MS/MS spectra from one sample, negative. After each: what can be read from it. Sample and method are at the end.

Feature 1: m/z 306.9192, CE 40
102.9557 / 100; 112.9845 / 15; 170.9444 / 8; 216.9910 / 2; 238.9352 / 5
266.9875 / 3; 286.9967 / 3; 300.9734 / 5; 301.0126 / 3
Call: Reads as inorganic or metal-containing ion. (p = 0.80). It comes off at 8.6 min.

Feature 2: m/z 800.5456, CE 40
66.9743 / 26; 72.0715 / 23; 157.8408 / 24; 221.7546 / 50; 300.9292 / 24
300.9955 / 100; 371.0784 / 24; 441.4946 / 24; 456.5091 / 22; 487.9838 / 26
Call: Ion formula probably C43H79NO10P-. It comes off at 8.7 min.

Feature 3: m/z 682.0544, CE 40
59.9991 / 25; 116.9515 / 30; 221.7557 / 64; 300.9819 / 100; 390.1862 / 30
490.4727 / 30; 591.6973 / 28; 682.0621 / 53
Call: Reads as inorganic or metal-containing ion. (p = 0.65). It comes off at 8.6 min.

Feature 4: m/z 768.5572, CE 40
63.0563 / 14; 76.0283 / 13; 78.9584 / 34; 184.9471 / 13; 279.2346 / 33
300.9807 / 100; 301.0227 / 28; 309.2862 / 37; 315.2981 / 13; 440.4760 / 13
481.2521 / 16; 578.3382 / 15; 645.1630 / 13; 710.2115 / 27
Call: The ion is C43H79NO8P-. A better scan would help confirm this. The spectrum may be mixed. It comes off at 8.6 min.

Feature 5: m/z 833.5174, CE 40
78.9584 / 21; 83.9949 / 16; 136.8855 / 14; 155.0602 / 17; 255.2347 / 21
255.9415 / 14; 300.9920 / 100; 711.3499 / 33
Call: Ion formula probably C43H78O13P-. A better scan would help confirm this. It comes off at 8.6 min.

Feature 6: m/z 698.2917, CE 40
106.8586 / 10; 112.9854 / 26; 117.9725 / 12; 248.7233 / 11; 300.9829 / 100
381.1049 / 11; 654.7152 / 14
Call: Candidate ion formulas, none certain: C42H43F3NO3S-, score 0.15. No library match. It comes off at 8.6 min.

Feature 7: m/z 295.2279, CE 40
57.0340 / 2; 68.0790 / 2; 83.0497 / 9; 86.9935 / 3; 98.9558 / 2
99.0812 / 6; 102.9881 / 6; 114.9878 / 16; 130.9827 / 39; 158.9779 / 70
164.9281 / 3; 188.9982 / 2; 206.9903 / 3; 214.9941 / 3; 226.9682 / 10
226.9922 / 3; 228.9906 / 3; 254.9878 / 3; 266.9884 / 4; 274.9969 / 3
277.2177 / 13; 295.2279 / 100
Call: No formula scored well. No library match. It comes off at 8.7 min.

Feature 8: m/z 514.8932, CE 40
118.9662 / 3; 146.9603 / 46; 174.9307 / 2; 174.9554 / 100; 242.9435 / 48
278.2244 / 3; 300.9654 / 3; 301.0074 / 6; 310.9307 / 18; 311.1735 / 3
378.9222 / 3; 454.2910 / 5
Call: Reads as inorganic or metal-containing ion. (p = 0.80). It comes off at 8.6 min.

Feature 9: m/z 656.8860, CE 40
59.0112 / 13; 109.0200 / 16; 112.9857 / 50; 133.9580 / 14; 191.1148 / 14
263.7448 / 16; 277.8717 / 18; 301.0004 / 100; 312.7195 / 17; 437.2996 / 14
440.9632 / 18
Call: Reads as inorganic or metal-containing ion. A better scan would help confirm this. (p = 0.78). It comes off at 8.7 min.

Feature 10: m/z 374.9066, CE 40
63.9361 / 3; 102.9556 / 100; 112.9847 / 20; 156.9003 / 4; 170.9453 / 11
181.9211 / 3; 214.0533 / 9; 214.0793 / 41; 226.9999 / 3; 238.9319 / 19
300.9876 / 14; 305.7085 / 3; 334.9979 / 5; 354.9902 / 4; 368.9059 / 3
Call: Probably not a sample metabolite as such: salt cluster ion, C5H5O10ClNa5-. A better scan would help confirm this. (p = 0.95). It comes off at 8.6 min.

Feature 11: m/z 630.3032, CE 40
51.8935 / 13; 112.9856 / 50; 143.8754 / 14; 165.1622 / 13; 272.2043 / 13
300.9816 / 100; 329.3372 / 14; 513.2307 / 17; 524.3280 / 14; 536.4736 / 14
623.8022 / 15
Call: Ion formula probably C28H50NNaO11P-. Another ion of the same compound would help confirm this. It comes off at 8.6 min.

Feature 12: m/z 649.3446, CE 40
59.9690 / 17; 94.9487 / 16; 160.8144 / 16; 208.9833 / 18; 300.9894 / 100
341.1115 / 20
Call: Ion formula probably C31H53O14-. A better scan would help confirm this. Much of the strong signal is not assigned to this ion. It comes off at 8.6 min.

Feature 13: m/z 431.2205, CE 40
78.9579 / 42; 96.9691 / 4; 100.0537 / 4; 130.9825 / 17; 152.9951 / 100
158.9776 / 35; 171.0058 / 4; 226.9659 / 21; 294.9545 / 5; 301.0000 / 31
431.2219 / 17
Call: A weak lead: LPA 18:3, C21H37O7P, [M-H]-. (p = 0.57) The spectrum may be mixed. It comes off at 8.6 min.
Fragment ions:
  m/z 78.9579 O3P-
  m/z 96.9691 H2O4P-
  m/z 152.9951 C3H6O5P-
  m/z 171.0058 C3H8O6P-
  m/z 431.2219 C21H36O7P- (precursor)

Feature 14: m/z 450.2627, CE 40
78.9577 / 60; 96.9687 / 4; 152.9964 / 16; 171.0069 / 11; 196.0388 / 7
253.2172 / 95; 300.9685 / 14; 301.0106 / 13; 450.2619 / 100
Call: Ion formula probably C21H41NO7P-. A better scan would help confirm this. It comes off at 8.6 min.

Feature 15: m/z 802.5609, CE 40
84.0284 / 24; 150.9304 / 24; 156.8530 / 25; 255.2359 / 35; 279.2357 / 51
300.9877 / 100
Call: The ion is C43H81NO10P-. It comes off at 8.6 min.

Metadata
Source: Triticum aestivum
Mass spectrometer: Thermo Q Exactive HF-X Orbitrap
Study design: Two high-quality wheat cultivars with different processing quality were compared by untargeted metabolomics of mature grains. The design compares cultivar ZM7698 with ZM22 (the control), with six replicates each, in positive and negative ionisation modes.
Sample: extract: 80% methanol; material: grain; strain: Zhoumai 22; method: negative polarity, C18; cultivar: ZM22
Dataset: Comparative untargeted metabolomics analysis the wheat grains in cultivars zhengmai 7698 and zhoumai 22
